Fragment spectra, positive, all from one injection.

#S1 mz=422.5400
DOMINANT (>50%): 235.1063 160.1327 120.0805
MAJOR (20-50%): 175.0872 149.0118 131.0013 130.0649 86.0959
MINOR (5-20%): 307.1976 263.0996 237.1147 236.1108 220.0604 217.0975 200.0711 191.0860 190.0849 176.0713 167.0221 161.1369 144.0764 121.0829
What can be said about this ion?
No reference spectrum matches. Formula: undetermined. Small ions: 144.0764 C5H10N3O2+, 130.0649 C9H8N+, 120.0805 C8H10N+, 86.0959 C5H12N+. Observed at 244 s.

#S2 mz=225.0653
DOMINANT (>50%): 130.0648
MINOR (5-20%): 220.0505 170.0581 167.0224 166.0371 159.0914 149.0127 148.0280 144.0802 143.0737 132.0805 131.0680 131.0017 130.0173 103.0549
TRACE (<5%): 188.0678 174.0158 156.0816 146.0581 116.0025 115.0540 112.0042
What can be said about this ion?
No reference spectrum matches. Formula: undetermined. Small ions: 159.0914 C10H11N2+, 130.0648 C9H8N+, 103.0549 C8H7+. Observed at 249 s.

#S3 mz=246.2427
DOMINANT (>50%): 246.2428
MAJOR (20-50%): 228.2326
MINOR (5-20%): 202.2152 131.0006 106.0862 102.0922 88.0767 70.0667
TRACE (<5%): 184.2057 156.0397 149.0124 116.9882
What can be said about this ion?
Ion formula C14H32NO2+; adduct and structure open. This scan alone may not settle the call. Observed at 272 s.
Annotated peaks: 102.0922 C5H12NO+; 106.0862 C4H12NO2+; 184.2057 C12H26N+ (C2H6O2 lost); 202.2152 C12H28NO+ (C2H4O lost); 228.2326 C14H30NO+ (H2O lost); 246.2428 C14H32NO2+ (precursor)
Possible structures (probability): 0.30 Myristic acid, CCCCCCCCCCCCCC(=O)O as [M+NH4]+; 0.26 2-[decyl(2-hydroxyethyl)amino]ethanol, CCCCCCCCCCN(CCO)CCO as [M+H]+; 0.44 not listed

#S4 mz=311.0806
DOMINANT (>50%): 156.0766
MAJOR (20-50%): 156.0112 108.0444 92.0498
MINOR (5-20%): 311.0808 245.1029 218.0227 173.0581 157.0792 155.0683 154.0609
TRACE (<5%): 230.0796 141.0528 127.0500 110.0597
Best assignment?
Likely Sulfadimethoxine, COc1cc(NS(=O)(=O)c2ccc(N)cc2)nc(OC)n1 (C12H14N4O4S, [M+H]+). Likely class: Benzene and substituted derivatives. Observed at 231 s.
Annotated peaks: 92.0498 C6H6N+; 108.0444 C6H6NO+; 154.0609 C6H8N3O2+; 156.0112 C6H6NO2S+; 156.0766 C6H10N3O2+; 218.0227 C6H8N3O4S+ (C6H7N lost); 245.1029 C12H13N4O2+ (H2O2S lost); 311.0808 C12H15N4O4S+ (precursor)
Possible structures for C12H14N4O4S [M+H]+ (probability): 0.79 Sulfadimethoxine, COc1cc(NS(=O)(=O)c2ccc(N)cc2)nc(OC)n1; 0.09 sulphamoprine, COc1cc(OC)nc(NS(=O)(=O)c2ccc(N)cc2)n1; 0.05 Sulfadoxine, COc1ncnc(NS(=O)(=O)c2ccc(N)cc2)c1OC; 0.07 not listed

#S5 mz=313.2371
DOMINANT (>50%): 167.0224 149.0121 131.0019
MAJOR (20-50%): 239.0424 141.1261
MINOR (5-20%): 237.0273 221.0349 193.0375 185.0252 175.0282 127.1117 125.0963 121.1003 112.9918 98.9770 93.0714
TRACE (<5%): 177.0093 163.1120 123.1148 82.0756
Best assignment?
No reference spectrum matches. Formula: undetermined. Small ions: 127.1117 C8H15O+, 125.0963 C8H13O+, 121.1003 C9H13+. Observed at 304 s.

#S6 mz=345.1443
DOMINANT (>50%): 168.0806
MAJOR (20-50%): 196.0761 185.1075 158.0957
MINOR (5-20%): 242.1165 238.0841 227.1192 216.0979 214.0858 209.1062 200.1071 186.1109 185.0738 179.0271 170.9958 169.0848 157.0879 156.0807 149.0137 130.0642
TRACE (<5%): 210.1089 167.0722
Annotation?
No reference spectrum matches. Formula: undetermined. Small ions: 158.0957 C11H12N+, 156.0807 C11H10N+, 130.0642 C9H8N+. Observed at 286 s.

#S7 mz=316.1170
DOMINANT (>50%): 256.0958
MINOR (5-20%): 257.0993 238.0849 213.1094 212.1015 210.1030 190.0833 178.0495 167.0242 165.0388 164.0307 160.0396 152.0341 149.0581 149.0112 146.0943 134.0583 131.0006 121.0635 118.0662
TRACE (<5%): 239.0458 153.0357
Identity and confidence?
Ion formula probably C17H18NO5+. Observed at 278 s.
Annotated peaks: 152.0341 C7H6NO3+; 160.0396 C9H6NO2+; 178.0495 C9H8NO3+; 238.0849 C15H12NO2+ (C2H6O3 lost); 256.0958 C15H14NO3+ (C2H4O2 lost)

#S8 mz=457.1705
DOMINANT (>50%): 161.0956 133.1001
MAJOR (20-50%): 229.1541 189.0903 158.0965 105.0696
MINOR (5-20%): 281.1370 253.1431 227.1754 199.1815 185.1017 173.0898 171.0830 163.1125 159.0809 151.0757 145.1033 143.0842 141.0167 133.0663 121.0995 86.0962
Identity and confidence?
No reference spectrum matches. Formula: undetermined. Losses from the precursor: C6H8O6 to 281.1370, C12H20O10 to 133.0663. Small ions: 158.0965 C11H12N+, 151.0757 C9H11O2+, 105.0696 C8H9+, 86.0962 C5H12N+. Observed at 221 s.

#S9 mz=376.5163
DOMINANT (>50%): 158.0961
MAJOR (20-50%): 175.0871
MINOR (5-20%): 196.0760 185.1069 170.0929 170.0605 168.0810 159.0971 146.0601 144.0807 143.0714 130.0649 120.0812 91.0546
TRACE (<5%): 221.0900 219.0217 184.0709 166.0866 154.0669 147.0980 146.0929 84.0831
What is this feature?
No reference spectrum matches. Formula: undetermined. Small ions: 158.0961 C11H12N+, 144.0807 C10H10N+, 130.0649 C9H8N+, 120.0812 C8H10N+, 91.0546 C7H7+. Observed at 229 s.

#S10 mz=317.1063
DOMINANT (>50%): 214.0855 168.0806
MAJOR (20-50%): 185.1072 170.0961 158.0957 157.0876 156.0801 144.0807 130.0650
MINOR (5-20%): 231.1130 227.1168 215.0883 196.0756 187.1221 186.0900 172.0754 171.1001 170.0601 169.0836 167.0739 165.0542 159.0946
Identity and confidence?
Likely calcium adduct ion: CaC14H19N3O3+. Observed at 235 s.

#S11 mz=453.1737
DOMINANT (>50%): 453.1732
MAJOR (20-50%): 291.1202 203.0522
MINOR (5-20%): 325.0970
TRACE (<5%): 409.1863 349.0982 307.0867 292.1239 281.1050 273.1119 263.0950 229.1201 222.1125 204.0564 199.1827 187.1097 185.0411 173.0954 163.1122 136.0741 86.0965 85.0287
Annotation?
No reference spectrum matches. Formula: undetermined. Losses from the precursor: C6H10O5 to 291.1202. Small ions: 163.1122 C11H15O+, 86.0965 C5H12N+, 85.0287 C4H5O2+. Observed at 214 s.

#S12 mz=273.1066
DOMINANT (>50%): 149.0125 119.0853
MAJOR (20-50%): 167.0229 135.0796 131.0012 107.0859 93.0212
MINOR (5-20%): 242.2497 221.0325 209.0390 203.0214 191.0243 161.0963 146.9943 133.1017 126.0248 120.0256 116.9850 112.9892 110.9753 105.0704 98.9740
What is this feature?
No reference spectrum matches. Formula: undetermined. Small ions: 133.1017 C10H13+, 119.0853 C9H11+, 107.0859 C8H11+, 105.0704 C8H9+. Observed at 349 s.

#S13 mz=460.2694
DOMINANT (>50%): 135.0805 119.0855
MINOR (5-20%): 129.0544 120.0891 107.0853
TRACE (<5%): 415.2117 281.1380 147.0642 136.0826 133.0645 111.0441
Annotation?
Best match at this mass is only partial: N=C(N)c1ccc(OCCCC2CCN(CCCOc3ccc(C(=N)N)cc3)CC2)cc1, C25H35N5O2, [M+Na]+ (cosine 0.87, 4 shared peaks). Formula: undetermined. Small ions: 135.0805 C9H11O+, 119.0855 C9H11+, 107.0853 C8H11+. Observed at 349 s.

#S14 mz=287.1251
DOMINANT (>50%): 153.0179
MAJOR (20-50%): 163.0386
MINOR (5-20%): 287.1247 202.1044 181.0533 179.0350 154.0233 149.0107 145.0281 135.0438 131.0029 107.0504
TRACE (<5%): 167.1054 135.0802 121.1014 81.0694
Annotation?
Likely calcium adduct ion: CaC9H24N2O4Na+. Observed at 236 s.

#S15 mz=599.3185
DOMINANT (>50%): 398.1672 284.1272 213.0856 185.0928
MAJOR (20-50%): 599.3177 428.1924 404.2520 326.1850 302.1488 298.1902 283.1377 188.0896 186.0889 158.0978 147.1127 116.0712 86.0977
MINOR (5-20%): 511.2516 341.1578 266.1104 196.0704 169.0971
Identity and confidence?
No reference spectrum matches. Formula: undetermined. Small ions: 169.0971 C8H13N2O2+, 147.1127 C6H15N2O2+, 116.0712 C5H10NO2+. Observed at 216 s.

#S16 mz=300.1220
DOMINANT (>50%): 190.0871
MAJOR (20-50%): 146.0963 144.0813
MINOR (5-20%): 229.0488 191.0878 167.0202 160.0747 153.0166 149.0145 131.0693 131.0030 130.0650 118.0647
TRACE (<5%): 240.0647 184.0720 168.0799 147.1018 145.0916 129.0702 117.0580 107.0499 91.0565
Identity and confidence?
Likely formula C17H17NO4 ([M+H]+, ion C17H18NO4+). Observed at 253 s.
Annotated peaks: 107.0499 C7H7O+; 118.0647 C8H8N+; 129.0702 C10H9+; 130.0650 C9H8N+; 131.0693 C6H11O3+; 144.0813 C10H10N+; 146.0963 C10H12N+; 160.0747 C10H10NO+; 168.0799 C12H10N+; 190.0871 C11H12NO2+; 229.0488 C13H9O4+ (C4H9N lost); 240.0647 C14H10NO3+ (C3H8O lost)

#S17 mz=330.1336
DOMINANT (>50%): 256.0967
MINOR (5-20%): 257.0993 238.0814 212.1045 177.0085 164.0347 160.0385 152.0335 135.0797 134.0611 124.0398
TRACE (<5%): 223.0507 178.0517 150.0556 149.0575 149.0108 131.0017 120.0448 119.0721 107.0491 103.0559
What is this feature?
Ion formula probably C18H20NO5+. Observed at 296 s.
Annotated peaks: 107.0491 C7H7O+; 120.0448 C7H6NO+; 124.0398 C6H6NO2+; 135.0797 C9H11O+; 152.0335 C7H6NO3+; 160.0385 C9H6NO2+; 164.0347 C8H6NO3+; 256.0967 C15H14NO3+ (C3H6O2 lost)

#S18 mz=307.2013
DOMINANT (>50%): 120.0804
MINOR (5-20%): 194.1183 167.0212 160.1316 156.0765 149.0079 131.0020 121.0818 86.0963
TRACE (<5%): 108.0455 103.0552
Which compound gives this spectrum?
Likely formula C17H26N2O3 ([M+H]+, ion C17H27N2O3+). Likely class: Carboxylic acids and derivatives. This scan alone may not settle the call. Observed at 238 s.
Annotated peaks: 86.0963 C5H12N+; 120.0804 C8H10N+; 194.1183 C11H16NO2+
Possible structures for C17H26N2O3 [M+H]+ (probability): 0.18 CCOC(=O)C(CC(C)C)NC(=O)C(N)Cc1ccccc1 (in silico); 0.82 not listed

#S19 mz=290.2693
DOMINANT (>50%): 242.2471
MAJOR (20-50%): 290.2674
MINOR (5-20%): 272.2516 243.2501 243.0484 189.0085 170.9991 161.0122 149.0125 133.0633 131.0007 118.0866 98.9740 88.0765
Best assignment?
Ion formula probably C16H36NO3+. This scan alone may not settle the call. Observed at 319 s.
Annotated peaks: 88.0765 C4H10NO+; 118.0866 C5H12NO2+; 242.2471 C15H32NO+ (CH4O2 lost); 290.2674 C16H36NO3+ (precursor)

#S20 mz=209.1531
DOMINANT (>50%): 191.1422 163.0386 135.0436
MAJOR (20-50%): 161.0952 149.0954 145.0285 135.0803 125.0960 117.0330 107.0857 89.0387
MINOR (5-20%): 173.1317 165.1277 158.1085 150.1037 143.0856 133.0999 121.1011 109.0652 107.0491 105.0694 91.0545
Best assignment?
Likely formula C13H20O2 ([M+H]+, ion C13H21O2+). Observed at 246 s.
Annotated peaks: 89.0387 C7H5+; 91.0545 C7H7+; 105.0694 C8H9+; 107.0491 C7H7O+; 107.0857 C8H11+; 109.0652 C7H9O+; 121.1011 C9H13+ (C4H8O2 lost); 125.0960 C8H13O+ (C5H8O lost); 135.0803 C9H11O+ (C4H10O lost); 143.0856 C11H11+ (C2H10O2 lost); 149.0954 C10H13O+ (C3H8O lost); 150.1037 C10H14O+•; 158.1085 C12H14+•; 161.0952 C11H13O+ (C2H8O lost); 165.1277 C11H17O+ (C2H4O lost); 173.1317 C13H17+ (2 H2O lost); 191.1422 C13H19O+ (H2O lost)

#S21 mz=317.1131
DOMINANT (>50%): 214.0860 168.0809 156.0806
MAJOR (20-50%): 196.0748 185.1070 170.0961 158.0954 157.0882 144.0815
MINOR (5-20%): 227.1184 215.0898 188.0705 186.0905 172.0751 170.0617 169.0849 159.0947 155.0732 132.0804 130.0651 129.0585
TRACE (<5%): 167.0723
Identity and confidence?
Likely calcium adduct ion: CaC10H21N4O5+. Observed at 236 s.

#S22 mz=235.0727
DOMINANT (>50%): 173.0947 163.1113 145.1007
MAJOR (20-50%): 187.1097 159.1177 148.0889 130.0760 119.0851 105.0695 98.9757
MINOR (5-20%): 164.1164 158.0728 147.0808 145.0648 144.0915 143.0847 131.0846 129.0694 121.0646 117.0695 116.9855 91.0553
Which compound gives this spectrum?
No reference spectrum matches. Formula: undetermined. Small ions: 143.0847 C11H11+, 131.0846 C10H11+, 129.0694 C10H9+, 117.0695 C9H9+, 105.0695 C8H9+. Observed at 214 s.

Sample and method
Source given for the study: food metagenome
Mass spectrometer: maXis
Extract: methanol
Strain: apple variety Ribston Pippen
Material: supernatant from fermenting juice
Time: day 18 of fermentation
Latitude and longitude as deposited: 33.07 N, 116.59 W
Method: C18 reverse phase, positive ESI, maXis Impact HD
Project: GFOP - Food - Plate1-26;28
Keywords: Food, Global FoodOmics, GFOP, Beverage
